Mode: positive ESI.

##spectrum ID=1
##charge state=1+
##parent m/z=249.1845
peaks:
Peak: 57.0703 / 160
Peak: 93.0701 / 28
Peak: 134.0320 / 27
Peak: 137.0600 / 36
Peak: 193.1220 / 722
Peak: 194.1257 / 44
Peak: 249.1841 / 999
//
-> Likely 3',5'-Bis(tert-butyl)-4'-hydroxyacetophenone, CC(=O)c1cc(C(C)(C)C)c(O)c(C(C)(C)C)c1 (C16H24O2, [M+H]+). Estimated probability 0.76. Retention time: 6.3 min.
Structure candidates for C16H24O2 [M+H]+, most likely first: 3',5'-Bis(tert-butyl)-4'-hydroxyacetophenone, CC(=O)c1cc(C(C)(C)C)c(O)c(C(C)(C)C)c1, p=0.76; 1-(3,5-ditert-butyl-2-hydroxyphenyl)ethanone, CC(=O)c1cc(C(C)(C)C)cc(C(C)(C)C)c1O, p=0.03; 7-tert-butyl-2,2,8-trimethyl-3,4-dihydrochromen-6-ol, Cc1c2c(cc(O)c1C(C)(C)C)CCC(C)(C)O2, p=0.03; not listed, p=0.18
Peaks: 249.1841 C16H25O2+ precursor; 193.1220 C12H17O2+ (piece *c1cc(C(C)=O)cc(C(C)(C)C)c1O); 137.0600 C8H9O2+; 57.0703 C4H9+ (piece *C(C)(C)C)

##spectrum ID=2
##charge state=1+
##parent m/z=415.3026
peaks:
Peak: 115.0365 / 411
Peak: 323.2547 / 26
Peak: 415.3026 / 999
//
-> Best ion formula, uncertain: C21H44NaO6+. Estimated probability 0.73. Retention time: 6.4 min.
Peaks: 415.3026 C21H44NaO6+ precursor; 323.2547 C18H36NaO3+ loss of C3H8O3; 115.0365 C3H8NaO3+

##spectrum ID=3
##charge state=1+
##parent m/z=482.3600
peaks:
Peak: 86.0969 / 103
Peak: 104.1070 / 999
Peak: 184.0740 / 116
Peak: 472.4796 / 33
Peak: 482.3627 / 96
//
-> Probably LPC O-16:0, C24H52NO6P, as [M+H]+. Estimated probability 0.84. Retention time: 6.4 min.
Peaks: 482.3627 C24H53NO6P+ precursor; 184.0740 C5H15NO4P+; 104.1070 C5H14NO+; 86.0969 C5H12N+

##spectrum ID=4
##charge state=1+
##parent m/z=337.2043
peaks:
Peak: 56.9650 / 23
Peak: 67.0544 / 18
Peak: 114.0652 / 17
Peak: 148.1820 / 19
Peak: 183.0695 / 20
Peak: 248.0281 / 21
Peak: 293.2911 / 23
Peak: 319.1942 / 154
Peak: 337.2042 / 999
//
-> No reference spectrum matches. Tentative formulas, best first: C17H29N4OS+ 0.38. Neutral losses: H2O to 319.1942. Small ions: 67.0544 C5H7+. Retention time: 6.5 min.

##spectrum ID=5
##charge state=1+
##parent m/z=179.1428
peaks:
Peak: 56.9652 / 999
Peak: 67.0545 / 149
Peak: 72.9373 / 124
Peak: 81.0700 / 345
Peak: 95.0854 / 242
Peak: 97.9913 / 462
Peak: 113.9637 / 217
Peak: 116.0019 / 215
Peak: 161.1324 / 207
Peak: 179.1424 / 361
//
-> C12H19O+; most likely C12H18O as [M+H]+. No structure assigned. Much of the strong signal is not assigned to this ion. Retention time: 6.5 min.

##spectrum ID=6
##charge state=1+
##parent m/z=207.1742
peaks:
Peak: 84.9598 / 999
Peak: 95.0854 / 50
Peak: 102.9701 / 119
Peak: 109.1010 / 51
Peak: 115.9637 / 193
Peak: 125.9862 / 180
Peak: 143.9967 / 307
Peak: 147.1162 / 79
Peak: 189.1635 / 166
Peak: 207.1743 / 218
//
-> Composition C14H23O+; not identified further. Much of the strong signal is not assigned to this ion. Retention time: 6.5 min.

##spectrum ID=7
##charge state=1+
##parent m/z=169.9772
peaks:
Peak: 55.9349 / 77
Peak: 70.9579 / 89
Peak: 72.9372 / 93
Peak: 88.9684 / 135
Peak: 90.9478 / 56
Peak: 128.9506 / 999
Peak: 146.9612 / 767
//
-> Reads as inorganic or metal-containing ion. Estimated probability 0.80. Retention time: 6.5 min.

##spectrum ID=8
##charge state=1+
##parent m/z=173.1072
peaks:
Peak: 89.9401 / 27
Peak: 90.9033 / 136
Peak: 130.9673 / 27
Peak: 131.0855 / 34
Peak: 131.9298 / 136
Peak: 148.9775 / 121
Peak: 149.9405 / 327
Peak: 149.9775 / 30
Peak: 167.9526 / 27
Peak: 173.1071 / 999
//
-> Reads as inorganic or metal-containing ion. A better scan would help confirm this. Estimated probability 0.78. Retention time: 6.5 min.

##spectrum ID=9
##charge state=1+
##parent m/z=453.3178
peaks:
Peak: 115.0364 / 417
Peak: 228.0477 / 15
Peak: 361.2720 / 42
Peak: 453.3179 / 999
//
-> C24H46NaO6+; most likely C24H46O6 as [M+Na]+. No structure assigned. Estimated probability 0.70. Retention time: 6.6 min.
Peaks: 453.3179 C24H46NaO6+ precursor; 115.0364 C3H8NaO3+

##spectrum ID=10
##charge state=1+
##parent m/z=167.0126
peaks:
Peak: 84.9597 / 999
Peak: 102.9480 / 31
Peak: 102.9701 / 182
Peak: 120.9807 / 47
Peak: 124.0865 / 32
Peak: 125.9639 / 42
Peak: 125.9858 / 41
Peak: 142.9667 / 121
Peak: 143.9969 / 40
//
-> Reads as inorganic or metal-containing ion. Estimated probability 0.80. Retention time: 6.6 min.

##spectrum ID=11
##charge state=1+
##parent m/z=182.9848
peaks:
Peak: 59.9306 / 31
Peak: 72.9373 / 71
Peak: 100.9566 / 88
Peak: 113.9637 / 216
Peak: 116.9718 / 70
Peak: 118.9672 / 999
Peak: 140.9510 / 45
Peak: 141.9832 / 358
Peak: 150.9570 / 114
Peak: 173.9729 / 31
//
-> Reads as inorganic or metal-containing ion. Estimated probability 0.80. Retention time: 6.6 min.

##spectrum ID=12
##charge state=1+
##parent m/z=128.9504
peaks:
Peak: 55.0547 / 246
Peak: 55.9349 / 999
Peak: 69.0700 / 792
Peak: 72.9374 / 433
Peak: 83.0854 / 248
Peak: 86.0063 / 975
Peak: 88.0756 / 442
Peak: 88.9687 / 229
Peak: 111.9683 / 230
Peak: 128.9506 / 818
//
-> Reads as iron adduct ion (FeC2H3NO2+). A better scan would help confirm this. Estimated probability 0.95. Retention time: 6.6 min.

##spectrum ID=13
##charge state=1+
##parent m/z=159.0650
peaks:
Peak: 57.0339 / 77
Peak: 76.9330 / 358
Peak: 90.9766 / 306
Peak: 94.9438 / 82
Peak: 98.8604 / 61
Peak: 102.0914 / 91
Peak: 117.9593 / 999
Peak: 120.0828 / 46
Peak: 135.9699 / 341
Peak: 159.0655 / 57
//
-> Reads as inorganic or metal-containing ion. A better scan would help confirm this. Estimated probability 0.78. Retention time: 6.7 min.

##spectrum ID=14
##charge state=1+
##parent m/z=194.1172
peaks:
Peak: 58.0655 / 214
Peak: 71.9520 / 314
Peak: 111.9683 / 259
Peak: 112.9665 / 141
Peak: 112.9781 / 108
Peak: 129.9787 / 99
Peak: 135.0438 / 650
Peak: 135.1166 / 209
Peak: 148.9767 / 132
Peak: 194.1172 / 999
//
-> C11H16NO2+; most likely C11H16NO2 as [M]+. No structure assigned. Retention time: 6.7 min.

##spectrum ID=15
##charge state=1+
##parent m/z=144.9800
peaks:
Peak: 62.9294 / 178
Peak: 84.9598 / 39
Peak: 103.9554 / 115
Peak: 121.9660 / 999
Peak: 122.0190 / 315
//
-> Reads as inorganic or metal-containing ion. Estimated probability 0.80. Retention time: 6.8 min.

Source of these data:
Species: Rattus norvegicus
MS platform: Q Exactive
This injection: extract: 50% MeOH; method: C18 reverse phase, positive mode, Q Exactive; material: cecum; setting: site NY
Dataset: CMI - SEED - Cecum Metabolomics
